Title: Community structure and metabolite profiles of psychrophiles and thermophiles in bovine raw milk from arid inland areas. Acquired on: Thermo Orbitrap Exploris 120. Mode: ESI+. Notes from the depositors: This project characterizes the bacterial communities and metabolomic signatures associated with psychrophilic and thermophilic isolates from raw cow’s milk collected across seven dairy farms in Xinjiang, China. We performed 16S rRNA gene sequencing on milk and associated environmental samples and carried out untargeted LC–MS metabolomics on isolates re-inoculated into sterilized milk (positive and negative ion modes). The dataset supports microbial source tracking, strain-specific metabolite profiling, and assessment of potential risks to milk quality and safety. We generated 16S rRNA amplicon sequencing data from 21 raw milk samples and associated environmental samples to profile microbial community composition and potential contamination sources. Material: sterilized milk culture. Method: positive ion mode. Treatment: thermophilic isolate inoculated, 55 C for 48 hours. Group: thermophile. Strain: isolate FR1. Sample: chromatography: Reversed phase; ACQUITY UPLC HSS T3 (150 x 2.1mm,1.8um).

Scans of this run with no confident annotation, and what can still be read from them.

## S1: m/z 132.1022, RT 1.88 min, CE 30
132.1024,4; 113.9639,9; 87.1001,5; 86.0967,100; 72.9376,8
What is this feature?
Tentatively Isoleucine, CCC(C)C(N)C(=O)O or a related isomer (C6H13NO2, [M+H]+). Estimated probability 0.60. The spectrum may be mixed.
Peak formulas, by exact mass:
- 86.0967 C5H12N+ (loss of CH2O2)
- 132.1024 precursor
Ranked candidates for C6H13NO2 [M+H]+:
- Isoleucine, CCC(C)C(N)C(=O)O: 60%
- Leucine, CC(C)CC(N)C(=O)O: 6%
- other: 34%

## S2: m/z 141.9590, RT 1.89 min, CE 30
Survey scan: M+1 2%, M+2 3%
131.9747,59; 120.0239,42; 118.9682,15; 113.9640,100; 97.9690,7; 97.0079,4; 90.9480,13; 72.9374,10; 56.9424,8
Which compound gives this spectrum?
Reads as inorganic or metal-containing ion. Estimated probability 0.80.

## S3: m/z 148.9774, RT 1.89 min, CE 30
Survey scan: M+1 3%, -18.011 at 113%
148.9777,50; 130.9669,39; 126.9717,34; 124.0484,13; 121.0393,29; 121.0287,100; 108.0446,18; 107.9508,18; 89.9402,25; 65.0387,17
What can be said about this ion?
Probably not a sample metabolite as such: iron adduct ion, FeC3H6N2Na+. Estimated probability 0.95.

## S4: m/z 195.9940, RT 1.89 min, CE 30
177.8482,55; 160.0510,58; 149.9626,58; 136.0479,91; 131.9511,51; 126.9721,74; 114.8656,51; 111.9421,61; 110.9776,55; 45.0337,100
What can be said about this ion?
Reads as inorganic or metal-containing ion. Estimated probability 0.65.

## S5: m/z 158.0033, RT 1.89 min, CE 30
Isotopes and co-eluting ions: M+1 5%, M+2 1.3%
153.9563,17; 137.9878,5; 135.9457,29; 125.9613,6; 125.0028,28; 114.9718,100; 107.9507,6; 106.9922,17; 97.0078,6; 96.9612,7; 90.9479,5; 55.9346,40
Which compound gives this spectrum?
Reads as inorganic or metal-containing ion. Estimated probability 0.80.

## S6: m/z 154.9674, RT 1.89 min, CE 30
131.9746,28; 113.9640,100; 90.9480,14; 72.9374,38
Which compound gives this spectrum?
Reads as inorganic or metal-containing ion. Estimated probability 0.80. The spectrum may be mixed.

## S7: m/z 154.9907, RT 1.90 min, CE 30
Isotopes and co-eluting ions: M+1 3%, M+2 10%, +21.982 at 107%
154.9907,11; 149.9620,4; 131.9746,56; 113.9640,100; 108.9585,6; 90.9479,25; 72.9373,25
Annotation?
Reads as inorganic or metal-containing ion. Estimated probability 0.80.

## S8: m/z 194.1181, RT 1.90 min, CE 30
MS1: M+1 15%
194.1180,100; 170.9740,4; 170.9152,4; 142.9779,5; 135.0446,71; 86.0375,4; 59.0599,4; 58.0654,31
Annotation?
[M]+ of C11H16NO2; best candidate, uncertain: (4-carboxyphenyl)methyl-trimethylazanium, C[N+](C)(C)Cc1ccc(C(=O)O)cc1. Estimated probability 0.56.
Peak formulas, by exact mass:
- 58.0654 C3H8N+ (loss of C8H8O2)
- 135.0446 C8H7O2+ (loss of C3H9N)
- 194.1180 precursor
Ranked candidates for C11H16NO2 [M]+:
- (4-carboxyphenyl)methyl-trimethylazanium, C[N+](C)(C)Cc1ccc(C(=O)O)cc1: 56%
- (3-carboxyphenyl)methyl-trimethylazanium, C[N+](C)(C)Cc1cccc(C(=O)O)c1: 6%
- other: 38%

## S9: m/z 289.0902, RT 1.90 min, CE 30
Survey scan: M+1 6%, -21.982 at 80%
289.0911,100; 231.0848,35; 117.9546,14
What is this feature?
Tentative composition C10H18NaO8+. Another ion of the same compound would help confirm this. Estimated probability 0.70.
Peak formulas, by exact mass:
- 231.0848 C8H16NaO6+ (loss of C2H2O2)
- 289.0911 precursor

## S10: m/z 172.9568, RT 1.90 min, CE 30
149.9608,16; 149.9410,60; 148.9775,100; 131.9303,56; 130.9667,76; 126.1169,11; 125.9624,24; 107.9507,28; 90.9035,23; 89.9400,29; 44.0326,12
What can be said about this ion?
Reads as inorganic or metal-containing ion. Estimated probability 0.80. The spectrum may be mixed.

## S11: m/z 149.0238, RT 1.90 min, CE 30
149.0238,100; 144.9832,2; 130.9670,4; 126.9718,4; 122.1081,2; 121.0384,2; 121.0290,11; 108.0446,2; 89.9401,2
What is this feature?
Tentative composition C8H5O3+. May be an in-source fragment. The spectrum may be mixed.

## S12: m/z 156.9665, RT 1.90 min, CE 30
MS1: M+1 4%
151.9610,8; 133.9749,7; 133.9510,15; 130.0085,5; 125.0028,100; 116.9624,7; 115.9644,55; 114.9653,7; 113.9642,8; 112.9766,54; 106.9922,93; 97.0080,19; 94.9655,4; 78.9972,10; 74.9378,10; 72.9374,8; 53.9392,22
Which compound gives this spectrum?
Reads as inorganic or metal-containing ion. Estimated probability 0.80.

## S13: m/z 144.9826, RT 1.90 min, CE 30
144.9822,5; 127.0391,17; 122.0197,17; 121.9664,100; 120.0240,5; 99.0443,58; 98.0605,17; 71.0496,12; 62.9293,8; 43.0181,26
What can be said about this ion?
Reads as inorganic or metal-containing ion. A better scan would help confirm this. Estimated probability 0.78. The spectrum may be mixed.

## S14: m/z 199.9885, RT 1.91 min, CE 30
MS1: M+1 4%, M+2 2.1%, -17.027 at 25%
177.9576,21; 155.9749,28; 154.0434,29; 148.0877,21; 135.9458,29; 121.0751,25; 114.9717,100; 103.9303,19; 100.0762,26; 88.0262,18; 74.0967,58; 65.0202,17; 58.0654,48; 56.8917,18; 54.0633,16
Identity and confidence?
Probably not a sample metabolite as such: iron adduct ion, FeC5H8N2O3+. A better scan would help confirm this. Estimated probability 0.93.

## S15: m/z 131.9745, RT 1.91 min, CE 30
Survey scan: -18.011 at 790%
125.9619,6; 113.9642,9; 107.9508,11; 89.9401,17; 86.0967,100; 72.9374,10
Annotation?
Probably not a sample metabolite as such: iron adduct ion, FeC2H6NO2+. A better scan would help confirm this. Estimated probability 0.95.
